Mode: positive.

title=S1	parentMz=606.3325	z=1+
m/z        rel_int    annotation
73.0284    100.0      C3H5O2+
87.0440    15.4       C4H7O2+
89.0596    47.4       C4H9O2+
103.0389   25.2       C4H7O3+
131.0339   5.0        C5H7O4+
131.0702   5.5        C6H11O3+
133.0858   34.4
177.1120   10.4
205.1069   5.3        C9H17O5+
219.0862   9.4        C9H15O6+
Result: C25H52NO15+; most likely C25H48O15 as [M+NH4]+. No structure assigned. Likely class: Carboxylic acids and derivatives. Retention time: 3.6 min.
Chance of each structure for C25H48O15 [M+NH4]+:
- 15% O=COCCOCCOCCOCCOCCOCCOCCOCCOCCOCCOCCOCC(=O)O (in silico)
- 7% COC(=O)COCCOCCOCCOCCOCCOCCOCCOCCOCCOCCOCC(=O)O
- 78% something else

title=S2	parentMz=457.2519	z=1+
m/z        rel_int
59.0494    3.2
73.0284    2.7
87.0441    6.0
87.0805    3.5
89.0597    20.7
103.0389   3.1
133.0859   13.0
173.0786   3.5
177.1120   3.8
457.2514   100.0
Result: Small ions: 103.0389 C4H7O3+, 89.0597 C4H9O2+, 87.0805 C5H11O+, 87.0441 C4H7O2+, 73.0284 C3H5O2+, 59.0494 C3H7O+. Possible markers: 89.0597 (polyethylene glycol unit). Retention time: 3.9 min.

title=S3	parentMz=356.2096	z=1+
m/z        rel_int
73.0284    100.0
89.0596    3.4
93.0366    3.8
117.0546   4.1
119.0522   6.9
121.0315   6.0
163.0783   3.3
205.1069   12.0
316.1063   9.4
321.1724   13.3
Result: Losses from the precursor: H2O + NH3 to 321.1724. Small ions: 73.0284 C3H5O2+. Candidate ion formulas, none certain: C15H34NO6S+ (score 0.29, explains 85%); C17H31N3O3P+ (score 0.17, explains 49%). Retention time: 4.1 min.

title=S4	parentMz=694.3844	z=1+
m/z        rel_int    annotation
73.0284    100.0      C3H5O2+
87.0440    18.8       C4H7O2+
89.0596    49.6       C4H9O2+
103.0389   25.7       C4H7O3+
131.0338   9.8        C5H7O4+
131.0703   6.9        C6H11O3+
133.0858   34.5
177.1119   11.4
205.1069   7.3        C9H17O5+
219.0861   8.6        C9H15O6+
Result: C29H60NO17+; most likely C29H56O17 as [M+NH4]+. No structure assigned. Likely class: Carboxylic acids and derivatives. Retention time: 3.7 min.
Chance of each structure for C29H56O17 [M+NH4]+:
- 14% COC(=O)COCCOCCOCCOCCOCCOCCOCCOCCOCCOCCOCCOCCOCC(=O)O
- 7% O=COCCOCCOCCOCCOCCOCCOCCOCCOCCOCCOCCOCCOCCOCC(=O)O (in silico)
- 79% something else

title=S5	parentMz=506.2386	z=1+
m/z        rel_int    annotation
73.0284    14.6       C3H5O2+
87.0440    12.9       C4H7O2+
89.0596    100.0      C4H9O2+
133.0858   60.4
144.0767   17.0
166.0899   17.8
177.1120   28.4
188.1030   22.3
210.1160   13.5
309.1482   74.9       C20H21O3+
Result: C26H36NO9+; most likely C26H32O9 as [M+NH4]+. No structure assigned. A better scan would help confirm this. Retention time: 4.4 min.

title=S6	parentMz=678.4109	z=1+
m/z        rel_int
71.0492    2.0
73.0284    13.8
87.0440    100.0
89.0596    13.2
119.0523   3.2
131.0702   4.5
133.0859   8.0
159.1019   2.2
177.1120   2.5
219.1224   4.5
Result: Small ions: 89.0596 C4H9O2+, 87.0440 C4H7O2+, 73.0284 C3H5O2+. Retention time: 4.6 min.

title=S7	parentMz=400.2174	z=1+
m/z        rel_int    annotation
73.0284    100.0      C3H5O2+
89.0596    48.5       C4H9O2+
117.0545   3.3
133.0858   39.1
177.1120   11.5
205.1067   6.4        C9H17O5+
327.2010   29.8       C14H31O8+ loss of C2H3NO2
330.1092   2.9
355.1961   10.5       C15H31O9+ loss of CH3NO
400.2173   9.4        precursor
Result: Best ion formula, uncertain: C16H34NO10+. Retention time: 3.3 min.
Chance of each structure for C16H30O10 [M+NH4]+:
- 38% O=C(O)CCOCCOCCOCCOCCOCCOCCC(=O)O
- 3% O=COCCOCCOCCOCCOCCOCCOCCOC=O (in silico)
- 59% something else

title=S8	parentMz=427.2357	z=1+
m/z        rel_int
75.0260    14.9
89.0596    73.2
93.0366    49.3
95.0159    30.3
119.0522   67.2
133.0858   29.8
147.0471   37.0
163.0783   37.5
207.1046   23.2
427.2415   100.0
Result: Small ions: 89.0596 C4H9O2+. Possible markers: 89.0596 (polyethylene glycol unit). Candidate ion formulas, none certain: C19H39O8S+ (score 0.50, explains 93%). Retention time: 4.0 min.

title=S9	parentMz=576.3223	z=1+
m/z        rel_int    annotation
73.0284    100.0      C3H5O2+
87.0440    3.2
89.0596    18.5       C4H9O2+
117.0545   3.7
133.0858   13.9
161.0808   2.7
177.1120   4.7
205.1069   8.7        C9H17O5+
531.3008   1.8
576.3220   7.1        precursor
Result: C24H50NO14+; most likely C24H46O14 as [M+NH4]+. No structure assigned. Likely class: Carboxylic acids and derivatives. Retention time: 3.8 min.
Chance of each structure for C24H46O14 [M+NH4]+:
- 14% O=COCCOCCOCCOCCOCCOCCOCCOCCOCCOCCOCCOC=O (in silico)
- 12% O=C(O)CCOCCOCCOCCOCCOCCOCCOCCOCCOCCOCCC(=O)O
- 74% something else

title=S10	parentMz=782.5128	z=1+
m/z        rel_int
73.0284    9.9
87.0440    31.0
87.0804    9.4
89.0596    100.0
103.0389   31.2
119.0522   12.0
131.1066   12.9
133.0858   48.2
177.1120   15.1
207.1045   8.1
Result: Small ions: 131.1066 C7H15O2+, 103.0389 C4H7O3+, 89.0596 C4H9O2+, 87.0804 C5H11O+, 87.0440 C4H7O2+, 73.0284 C3H5O2+. Possible markers: 89.0596 (polyethylene glycol unit). Retention time: 4.3 min.

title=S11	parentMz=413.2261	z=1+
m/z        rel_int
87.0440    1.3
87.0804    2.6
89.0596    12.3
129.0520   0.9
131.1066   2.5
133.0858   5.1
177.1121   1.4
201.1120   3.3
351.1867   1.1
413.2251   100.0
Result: Small ions: 131.1066 C7H15O2+, 89.0596 C4H9O2+, 87.0804 C5H11O+, 87.0440 C4H7O2+. Possible markers: 89.0596 (polyethylene glycol unit). Retention time: 3.8 min.

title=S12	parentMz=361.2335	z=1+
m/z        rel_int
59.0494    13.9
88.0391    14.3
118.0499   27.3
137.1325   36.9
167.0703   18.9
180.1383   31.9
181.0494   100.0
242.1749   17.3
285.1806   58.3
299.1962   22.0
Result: Small ions: 167.0703 C9H11O3+, 137.1325 C10H17+, 118.0499 C4H8NO3+, 88.0391 C3H6NO2+, 59.0494 C3H7O+. Retention time: 4.0 min.

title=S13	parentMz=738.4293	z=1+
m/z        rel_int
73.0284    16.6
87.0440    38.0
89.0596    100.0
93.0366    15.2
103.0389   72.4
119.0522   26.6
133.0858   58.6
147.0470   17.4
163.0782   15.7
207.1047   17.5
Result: Small ions: 103.0389 C4H7O3+, 89.0596 C4H9O2+, 87.0440 C4H7O2+, 73.0284 C3H5O2+. Possible markers: 89.0596 (polyethylene glycol unit). Retention time: 4.3 min.

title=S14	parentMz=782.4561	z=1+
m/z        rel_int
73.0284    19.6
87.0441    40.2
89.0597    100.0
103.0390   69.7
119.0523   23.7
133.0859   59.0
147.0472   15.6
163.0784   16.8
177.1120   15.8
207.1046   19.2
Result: Small ions: 103.0390 C4H7O3+, 89.0597 C4H9O2+, 87.0441 C4H7O2+, 73.0284 C3H5O2+. Possible markers: 89.0597 (polyethylene glycol unit). Retention time: 4.3 min.

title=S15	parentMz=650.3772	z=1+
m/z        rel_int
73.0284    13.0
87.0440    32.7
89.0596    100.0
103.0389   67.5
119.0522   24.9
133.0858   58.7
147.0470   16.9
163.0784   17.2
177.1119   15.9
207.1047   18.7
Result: Small ions: 103.0389 C4H7O3+, 89.0596 C4H9O2+, 87.0440 C4H7O2+, 73.0284 C3H5O2+. Possible markers: 89.0596 (polyethylene glycol unit). Retention time: 4.2 min.

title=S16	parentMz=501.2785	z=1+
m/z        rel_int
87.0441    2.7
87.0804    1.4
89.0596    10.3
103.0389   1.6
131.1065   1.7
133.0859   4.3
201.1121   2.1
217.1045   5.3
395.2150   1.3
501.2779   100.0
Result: Small ions: 131.1065 C7H15O2+, 103.0389 C4H7O3+, 89.0596 C4H9O2+, 87.0804 C5H11O+, 87.0441 C4H7O2+. Possible markers: 89.0596 (polyethylene glycol unit). Retention time: 4.0 min.

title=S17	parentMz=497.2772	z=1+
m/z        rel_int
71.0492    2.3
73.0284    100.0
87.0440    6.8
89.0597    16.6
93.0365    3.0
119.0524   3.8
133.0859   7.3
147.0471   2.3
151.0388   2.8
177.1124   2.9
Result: Small ions: 89.0597 C4H9O2+, 87.0440 C4H7O2+, 73.0284 C3H5O2+. Possible markers: 89.0597 (polyethylene glycol unit). Candidate ion formulas, none certain: C23H45O9S+ (score 0.14, explains 91%). Retention time: 4.4 min.

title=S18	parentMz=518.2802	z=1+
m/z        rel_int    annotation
73.0284    100.0      C3H5O2+
87.0440    22.2       C4H7O2+
89.0596    59.7       C4H9O2+
103.0389   30.6       C4H7O3+
131.0702   6.6        C6H11O3+
133.0858   44.1
175.0600   6.6        C7H11O5+
177.1120   14.2
219.0862   9.7        C9H15O6+
415.2535   5.8        C18H39O10+
Result: C21H44NO13+; most likely C21H40O13 as [M+NH4]+. No structure assigned. Likely class: Carboxylic acids and derivatives. Retention time: 3.3 min.
Chance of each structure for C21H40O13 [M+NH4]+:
- 12% O=COCCOCCOCCOCCOCCOCCOCCOCCOCCOCC(=O)O (in silico)
- 5% COC(=O)COCCOCCOCCOCCOCCOCCOCCOCCOCC(=O)O
- 83% something else

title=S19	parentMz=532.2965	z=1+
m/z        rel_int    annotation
73.0284    100.0      C3H5O2+
87.0440    2.4
89.0596    22.3       C4H9O2+
117.0545   3.2
133.0858   16.7
177.1119   5.8
205.1069   8.7        C9H17O5+
459.2796   3.8
487.2745   2.9
532.2967   7.5        precursor
Result: Best ion formula, uncertain: C22H46NO13+. The call may need more than this one scan. Retention time: 3.7 min.
Chance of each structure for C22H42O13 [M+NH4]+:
- 8% O=C(O)CCC(=O)OCCOCCOCCOCCOCCOCCOCCOCCOCCO (in silico)
- 6% O=C(O)CCOCCOCCOCCOCCOCCOCCOCCOCCOCCC(=O)O
- 86% something else

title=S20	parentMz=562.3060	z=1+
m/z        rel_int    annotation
73.0284    100.0      C3H5O2+
87.0440    20.7       C4H7O2+
89.0596    56.2       C4H9O2+
103.0389   29.6       C4H7O3+
131.0701   6.1        C6H11O3+
133.0858   39.7
175.0599   6.7        C7H11O5+
177.1119   12.6
205.1068   6.1        C9H17O5+
219.0861   9.5        C9H15O6+
Result: C23H48NO14+; most likely C23H44O14 as [M+NH4]+. No structure assigned. Likely class: Carboxylic acids and derivatives. Retention time: 3.4 min.
Chance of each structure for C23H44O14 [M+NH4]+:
- 15% O=COCCOCCOCCOCCOCCOCCOCCOCCOCCOCCOCC(=O)O (in silico)
- 6% COC(=O)COCCOCCOCCOCCOCCOCCOCCOCCOCCOCC(=O)O
- 79% something else

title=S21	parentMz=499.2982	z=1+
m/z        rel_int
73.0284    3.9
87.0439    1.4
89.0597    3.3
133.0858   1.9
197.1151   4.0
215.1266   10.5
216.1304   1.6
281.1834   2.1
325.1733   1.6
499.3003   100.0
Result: Small ions: 89.0597 C4H9O2+, 87.0439 C4H7O2+, 73.0284 C3H5O2+. Possible markers: 89.0597 (polyethylene glycol unit). Retention time: 4.6 min.

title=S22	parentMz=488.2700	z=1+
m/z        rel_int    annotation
73.0284    100.0      C3H5O2+
87.0440    2.5
89.0596    30.7       C4H9O2+
117.0545   3.1
133.0858   22.6
177.1120   7.8
205.1069   8.1        C9H17O5+
415.2534   6.7        C18H39O10+ loss of C2H3NO2
443.2484   4.5        C19H39O11+ loss of CH3NO
488.2703   8.5        precursor
Result: Best ion formula, uncertain: C20H42NO12+. Retention time: 3.6 min.
Chance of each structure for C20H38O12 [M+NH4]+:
- 12% O=COCCOCCOCCOCCOCCOCCOCCOCCOCCOC=O (in silico)
- 7% O=C(O)CCOCCOCCOCCOCCOCCOCCOCCOCCC(=O)O
- 81% something else

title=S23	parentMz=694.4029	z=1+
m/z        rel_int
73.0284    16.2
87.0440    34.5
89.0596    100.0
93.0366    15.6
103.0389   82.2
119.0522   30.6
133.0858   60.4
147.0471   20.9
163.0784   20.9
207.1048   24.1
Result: Small ions: 103.0389 C4H7O3+, 89.0596 C4H9O2+, 87.0440 C4H7O2+, 73.0284 C3H5O2+. Possible markers: 89.0596 (polyethylene glycol unit). Retention time: 4.2 min.

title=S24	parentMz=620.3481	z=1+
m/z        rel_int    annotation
73.0284    100.0      C3H5O2+
87.0440    3.1
89.0597    16.2       C4H9O2+
117.0546   3.7
133.0859   10.8
161.0807   2.5
177.1121   3.6
205.1070   8.8        C9H17O5+
249.1331   2.0
620.3485   7.6        precursor
Result: C26H54NO15+; most likely C26H50O15 as [M+NH4]+. No structure assigned. Likely class: Carboxylic acids and derivatives. Retention time: 3.9 min.
Chance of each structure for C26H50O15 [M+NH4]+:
- 47% O=C(O)CCOCCOCCOCCOCCOCCOCCOCCOCCOCCOCCOCCC(=O)O
- 53% something else

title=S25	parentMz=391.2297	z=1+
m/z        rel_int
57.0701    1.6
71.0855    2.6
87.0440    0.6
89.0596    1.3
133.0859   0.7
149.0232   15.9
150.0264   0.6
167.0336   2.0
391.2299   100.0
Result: Ion formula C17H36NaO8+; adduct and structure open. This ion alone may not settle the call. Retention time: 3.6 min.

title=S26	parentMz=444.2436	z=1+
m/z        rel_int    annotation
73.0284    100.0      C3H5O2+
87.0440    2.3
89.0596    41.1       C4H9O2+
117.0545   3.1
133.0858   29.1
177.1120   9.8
205.1069   8.2        C9H17O5+
371.2271   14.3       C16H35O9+ loss of C2H3NO2
399.2219   6.7        C17H35O10+ loss of CH3NO
444.2435   8.4        precursor
Result: C18H38NO11+; most likely C18H34O11 as [M+NH4]+. No structure assigned. Likely class: Carboxylic acids and derivatives. Retention time: 3.4 min.
Chance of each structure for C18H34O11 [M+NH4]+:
- 15% O=C(O)CCOCCOCCOCCOCCOCCOCCOCCC(=O)O
- 14% O=COCCOCCOCCOCCOCCOCCOCCOCCOC=O (in silico)
- 71% something else

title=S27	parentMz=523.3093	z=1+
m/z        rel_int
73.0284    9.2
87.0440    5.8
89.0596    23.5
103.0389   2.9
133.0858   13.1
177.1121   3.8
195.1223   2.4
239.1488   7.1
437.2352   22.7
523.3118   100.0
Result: Small ions: 103.0389 C4H7O3+, 89.0596 C4H9O2+, 87.0440 C4H7O2+, 73.0284 C3H5O2+. Possible markers: 89.0596 (polyethylene glycol unit). Retention time: 4.1 min.

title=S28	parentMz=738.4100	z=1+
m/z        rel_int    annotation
73.0284    100.0      C3H5O2+
87.0440    17.5       C4H7O2+
89.0596    45.7       C4H9O2+
103.0389   25.1       C4H7O3+
131.0339   5.9        C5H7O4+
131.0702   5.9        C6H11O3+
133.0858   31.5
177.1120   10.4
205.1070   6.5        C9H17O5+
219.0862   7.6        C9H15O6+
Result: C31H64NO18+; most likely C31H60O18 as [M+NH4]+. No structure assigned. Likely class: Carboxylic acids and derivatives. Retention time: 3.8 min.
Chance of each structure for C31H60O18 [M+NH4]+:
- 21% COC(=O)COCCOCCOCCOCCOCCOCCOCCOCCOCCOCCOCCOCCOCCOCC(=O)O
- 6% O=COCCOCCOCCOCCOCCOCCOCCOCCOCCOCCOCCOCCOCCOCCOCC(=O)O (in silico)
- 73% something else

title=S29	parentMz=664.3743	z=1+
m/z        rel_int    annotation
73.0284    100.0      C3H5O2+
87.0440    6.7        C4H7O2+
89.0596    26.4       C4H9O2+
101.0597   38.5       C5H9O2+
117.0547   3.6
133.0858   16.8
161.0803   2.1
177.1121   5.2
205.1069   7.6        C9H17O5+
664.3734   7.2        precursor
Result: C28H58NO16+; most likely C28H54O16 as [M+NH4]+. No structure assigned. Likely class: Carboxylic acids and derivatives. Retention time: 3.9 min.
Chance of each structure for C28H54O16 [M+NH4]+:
- 28% O=C(O)CCOCCOCCOCCOCCOCCOCCOCCOCCOCCOCCOCCOCCC(=O)O
- 6% O=COCCOCCOCCOCCOCCOCCOCCOCCOCCOCCOCCOCCOCCOC=O (in silico)
- 66% something else

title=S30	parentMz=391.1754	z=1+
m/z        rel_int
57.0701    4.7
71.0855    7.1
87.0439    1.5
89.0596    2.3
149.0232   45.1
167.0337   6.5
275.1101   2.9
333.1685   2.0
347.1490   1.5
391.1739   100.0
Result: Candidate ion formulas, none certain: C21H27O7+ (score 0.66, explains 78%). Top candidate: [M+H]+ of C21H26O7. If C21H27O7+: main product ions: 333.1685 C19H25O5+, 167.0337 C8H7O4+, 149.0232 C8H5O3+, 89.0596 C4H9O2+, 71.0855 C5H11+, 57.0701 C4H9+. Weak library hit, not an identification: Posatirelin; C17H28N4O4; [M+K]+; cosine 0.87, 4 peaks. Retention time: 3.7 min.

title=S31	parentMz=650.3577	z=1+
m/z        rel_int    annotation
73.0284    100.0      C3H5O2+
87.0440    15.5       C4H7O2+
89.0596    44.9       C4H9O2+
103.0389   23.5       C4H7O3+
131.0702   4.9        C6H11O3+
133.0858   32.3
147.0650   3.9
177.1120   9.8
205.1070   6.1        C9H17O5+
219.0861   8.4        C9H15O6+
Result: C27H56NO16+; most likely C27H52O16 as [M+NH4]+. No structure assigned. Likely class: Carboxylic acids and derivatives. Retention time: 3.6 min.
Chance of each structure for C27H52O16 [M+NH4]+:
- 15% COC(=O)COCCOCCOCCOCCOCCOCCOCCOCCOCCOCCOCCOCC(=O)O
- 12% O=COCCOCCOCCOCCOCCOCCOCCOCCOCCOCCOCCOCCOCC(=O)O (in silico)
- 73% something else

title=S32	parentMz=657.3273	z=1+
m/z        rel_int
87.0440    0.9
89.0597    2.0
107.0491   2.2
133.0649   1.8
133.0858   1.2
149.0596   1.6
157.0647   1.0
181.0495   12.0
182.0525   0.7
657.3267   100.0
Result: Candidate ion formulas, none certain: C36H49O11+ (score 0.79, explains 94%). Top candidate: [M+H]+ of C36H48O11. If C36H49O11+: fragments: 181.0495 C9H9O4+, 157.0647 C11H9O+, 149.0596 C9H9O2+, 133.0649 C9H9O+, 107.0491 C7H7O+, 89.0597 C4H9O2+, 87.0440 C4H7O2+. Retention time: 4.1 min.

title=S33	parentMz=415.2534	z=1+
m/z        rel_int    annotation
73.0284    30.1       C3H5O2+
87.0440    13.0       C4H7O2+
87.0804    7.8        C5H11O+
89.0596    100.0      C4H9O2+ (*CCOCCO)
97.1012    4.7        C7H13+
125.0960   6.7        C8H13O+
131.1066   10.9       C7H15O2+
133.0859   51.9
177.1121   15.3
369.2479   5.8        C17H37O8+ loss of CH2O2
Result: [M+H]+ of C18H38O10, probably Nonaethylene glycol, OCCOCCOCCOCCOCCOCCOCCOCCOCCO. Likely class: Organooxygen compounds. A better scan would help confirm this. Retention time: 4.1 min.
Chance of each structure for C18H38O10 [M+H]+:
- 83% Nonaethylene glycol, OCCOCCOCCOCCOCCOCCOCCOCCOCCO
- 17% something else

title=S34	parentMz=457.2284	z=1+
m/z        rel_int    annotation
73.0284    100.0      C3H5O2+
87.0440    29.1       C4H7O2+
89.0596    45.5       C4H9O2+
103.0389   26.2       C4H7O3+
131.0338   5.6        C5H7O4+
131.0702   5.7        C6H11O3+
133.0858   27.3
175.0603   4.3        C7H11O5+
177.1120   7.6
219.0860   7.3        C9H15O6+
Result: Best ion formula, uncertain: C19H37O12+. This ion alone may not settle the call. Retention time: 3.2 min.

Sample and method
Source given for the study: built environment
Mass spectrometer: Q Exactive
This injection: surface location: WomensRestroom_DoorHandle; material: metal surface swab; method: C18 positive ESI Q Exactive Plus; extract: 50% ethanol; setting: research building
Dataset: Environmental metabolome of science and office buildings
Keywords: built environment
Repository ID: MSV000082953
